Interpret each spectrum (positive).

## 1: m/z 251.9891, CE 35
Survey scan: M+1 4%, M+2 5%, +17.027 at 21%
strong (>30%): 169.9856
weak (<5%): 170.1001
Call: Reads as inorganic or metal-containing ion. This scan alone may not settle the call. (p = 0.78). Elutes at 10.6 min.

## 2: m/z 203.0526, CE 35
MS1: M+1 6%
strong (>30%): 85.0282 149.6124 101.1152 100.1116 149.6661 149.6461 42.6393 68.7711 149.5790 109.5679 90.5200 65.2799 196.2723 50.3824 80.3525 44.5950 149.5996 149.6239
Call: Tentative composition C6H12NaO6+. Much of the strong signal is not assigned to this ion. Elutes at 10.4 min.

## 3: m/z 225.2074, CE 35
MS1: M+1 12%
strong (>30%): 96.0805 [C6H10N+ (C6H15N3 lost)] 70.0649 [C4H8N+ (C8H17N3 lost)]
medium (5-30%): 119.0186 44.0493 [C2H6N+ (C10H19N3 lost)] 101.9496 208.1804 [C12H22N3+ (NH3 lost)] 113.1070 [C6H13N2+ (C6H12N2 lost)] 101.0080 82.0648 [C5H8N+ (C7H17N3 lost)]
weak (<5%): 139.1226 [C8H15N2+ (C4H10N2 lost)] 225.2072 [precursor] 72.0442 88.0755 142.0347 191.8533 124.0240
Call: Likely formula C12H24N4 ([M+H]+, ion C12H25N4+). (p = 0.89). Elutes at 10.4 min.
Possible structures for C12H24N4 [M+H]+ (probability): 0.18 CC1CC2NC(C)NC3NC(C)CC(N1)C23; 0.08 5,12-dimethyl-1,4,8,11-tetrazacyclotetradeca-4,11-diene, CC1=NCCNCCC(C)=NCCNCC1; 0.07 CC1CC2NC(C)CC3NC(C)CC(N1)N32; 0.67 something else

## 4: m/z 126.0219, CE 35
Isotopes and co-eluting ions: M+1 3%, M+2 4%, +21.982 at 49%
strong (>30%): 44.0494 [C2H6N+ (H2O3S lost)] 126.0217 [precursor]
medium (5-30%): 108.0111 [C2H6NO2S+ (H2O lost)]
weak (<5%): 45.0333
Call: Likely Taurine, NCCS(=O)(=O)O (C2H7NO3S, [M+H]+). (p = 0.82). Elutes at 10.6 min.
Possible structures for C2H7NO3S [M+H]+ (probability): 0.82 Taurine, NCCS(=O)(=O)O; 0.18 something else

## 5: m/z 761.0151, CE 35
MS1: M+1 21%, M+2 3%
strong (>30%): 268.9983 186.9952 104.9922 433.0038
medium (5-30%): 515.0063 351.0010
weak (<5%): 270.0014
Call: Likely salt cluster ion: C18H27O18Na10+. (p = 0.63). Elutes at 10.4 min.

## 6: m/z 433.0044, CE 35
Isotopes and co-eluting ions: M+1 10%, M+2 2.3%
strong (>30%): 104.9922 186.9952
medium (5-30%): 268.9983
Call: Likely salt cluster ion: C10H15O10Na6+. (p = 0.87). Elutes at 10.5 min.

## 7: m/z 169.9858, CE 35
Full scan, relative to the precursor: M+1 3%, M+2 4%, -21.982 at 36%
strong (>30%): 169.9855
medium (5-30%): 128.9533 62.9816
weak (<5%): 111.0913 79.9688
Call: Reads as inorganic or metal-containing ion. (p = 0.80). Elutes at 10.6 min.

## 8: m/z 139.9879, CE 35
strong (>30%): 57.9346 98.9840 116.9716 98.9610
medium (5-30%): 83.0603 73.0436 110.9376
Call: Reads as inorganic or metal-containing ion. (p = 0.80) The spectrum may be mixed. Elutes at 10.3 min.

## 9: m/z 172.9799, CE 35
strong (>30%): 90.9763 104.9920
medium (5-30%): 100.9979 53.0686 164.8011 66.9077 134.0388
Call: Likely salt cluster ion: C3H4O4Na3+. (p = 0.97). Elutes at 10.5 min.

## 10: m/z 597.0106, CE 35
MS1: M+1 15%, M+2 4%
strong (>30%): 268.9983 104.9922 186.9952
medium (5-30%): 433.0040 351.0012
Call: Likely salt cluster ion: C14H21O14Na8+. (p = 0.94). Elutes at 10.5 min.

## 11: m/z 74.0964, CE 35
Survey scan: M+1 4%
strong (>30%): 74.0961 [precursor]
medium (5-30%): 46.0650 [C2H8N+ (C2H4 lost)]
weak (<5%): 56.0493 50.7249 44.0494 [C2H6N+ (C2H6 lost)]
Call: Composition C4H12N+; not identified further. May be an in-source fragment. (p = 1.00). Elutes at 10.4 min.

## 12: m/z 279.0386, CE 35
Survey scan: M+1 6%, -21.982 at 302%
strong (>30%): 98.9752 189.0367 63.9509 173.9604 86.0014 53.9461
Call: Reads as inorganic or metal-containing ion. (p = 0.65). Elutes at 10.4 min.

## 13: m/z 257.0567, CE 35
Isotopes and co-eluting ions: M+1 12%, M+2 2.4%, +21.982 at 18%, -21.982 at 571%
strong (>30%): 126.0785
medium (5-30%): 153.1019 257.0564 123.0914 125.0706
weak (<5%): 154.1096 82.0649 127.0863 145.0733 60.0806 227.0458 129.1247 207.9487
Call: Not annotated. Elutes at 10.3 min.

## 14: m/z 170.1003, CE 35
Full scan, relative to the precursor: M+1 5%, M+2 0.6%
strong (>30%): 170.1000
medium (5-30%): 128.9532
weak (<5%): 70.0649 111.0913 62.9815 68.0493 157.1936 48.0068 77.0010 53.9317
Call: By mass alone: 70.0649 C4H8N+, 68.0493 C4H6N+. Elutes at 10.4 min.

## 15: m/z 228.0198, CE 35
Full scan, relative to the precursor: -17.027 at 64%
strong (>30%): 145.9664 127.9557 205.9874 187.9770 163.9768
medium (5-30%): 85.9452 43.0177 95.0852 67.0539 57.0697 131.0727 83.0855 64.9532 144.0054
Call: No confident match or formula. Elutes at 10.3 min.

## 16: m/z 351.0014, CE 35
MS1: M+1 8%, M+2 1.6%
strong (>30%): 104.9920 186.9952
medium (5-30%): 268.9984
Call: Likely salt cluster ion: C8H12O8Na5+. (p = 0.97). Elutes at 10.5 min.

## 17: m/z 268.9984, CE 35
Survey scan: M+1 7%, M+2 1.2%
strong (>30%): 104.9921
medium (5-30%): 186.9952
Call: Likely salt cluster ion: C6H9O6Na4+. (p = 0.97). Elutes at 10.4 min.

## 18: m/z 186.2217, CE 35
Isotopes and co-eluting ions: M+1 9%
strong (>30%): 186.2213 [precursor] 62.9288 57.0697 [C4H9+ (C8H19N lost)] 130.1586 [C8H20N+ (C4H8 lost)] 121.9658
medium (5-30%): 41.0384 [C3H5+ (C9H23N lost)] 74.0962 [C4H12N+ (C8H16 lost)] 103.9552 116.8381 128.1436 [C8H18N+ (C4H10 lost)] 105.1397 174.2158
Call: Composition C12H28N+; not identified further. (p = 1.00). Elutes at 10.4 min.

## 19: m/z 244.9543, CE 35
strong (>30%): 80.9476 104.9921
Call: Reads as inorganic or metal-containing ion. (p = 0.65). Elutes at 10.5 min.

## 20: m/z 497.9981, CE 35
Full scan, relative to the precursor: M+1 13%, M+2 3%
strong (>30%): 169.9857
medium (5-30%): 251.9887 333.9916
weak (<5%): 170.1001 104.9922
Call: Formula candidates: C10H18N3O14P2S+ (score 0.12, explains 91%). Elutes at 10.6 min.

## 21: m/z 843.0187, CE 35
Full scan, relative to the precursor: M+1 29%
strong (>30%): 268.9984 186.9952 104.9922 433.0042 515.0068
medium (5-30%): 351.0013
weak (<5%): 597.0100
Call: Likely salt cluster ion: C20H30O20Na11+. (p = 0.67). Elutes at 10.4 min.

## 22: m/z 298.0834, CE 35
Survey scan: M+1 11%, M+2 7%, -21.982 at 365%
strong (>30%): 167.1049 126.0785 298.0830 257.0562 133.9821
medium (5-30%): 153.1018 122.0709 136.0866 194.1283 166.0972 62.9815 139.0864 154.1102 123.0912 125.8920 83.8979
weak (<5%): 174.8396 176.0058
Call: By mass alone: 166.0972 C8H12N3O+, 153.1018 C8H13N2O+, 139.0864 C7H11N2O+, 136.0866 C7H10N3+, 123.0912 C7H11N2+, 122.0709 C6H8N3+. Elutes at 10.4 min.

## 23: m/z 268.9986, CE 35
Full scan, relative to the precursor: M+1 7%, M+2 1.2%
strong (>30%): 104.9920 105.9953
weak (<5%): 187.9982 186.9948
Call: Likely salt cluster ion: C6H9O6Na4+. (p = 0.97). Elutes at 10.4 min.

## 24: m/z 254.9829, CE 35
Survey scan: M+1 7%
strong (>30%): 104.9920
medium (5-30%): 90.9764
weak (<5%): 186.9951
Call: Likely salt cluster ion: C5H7O6Na4+. (p = 0.97). Elutes at 10.4 min.

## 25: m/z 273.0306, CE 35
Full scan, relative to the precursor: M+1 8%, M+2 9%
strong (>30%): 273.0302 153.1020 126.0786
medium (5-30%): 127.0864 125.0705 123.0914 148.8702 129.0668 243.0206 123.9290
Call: Unassigned. Elutes at 10.3 min.

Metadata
Organism or sample type: Homo sapiens
Acquired on: Thermo Orbitrap Fusion Lumos Tribrid
Run details: health: leukemia, short-term responder to CD19 CAR T therapy; method: HILIC positive mode; treatment: untreated control; material: CAR-T cells; outcome: Short term responders
Data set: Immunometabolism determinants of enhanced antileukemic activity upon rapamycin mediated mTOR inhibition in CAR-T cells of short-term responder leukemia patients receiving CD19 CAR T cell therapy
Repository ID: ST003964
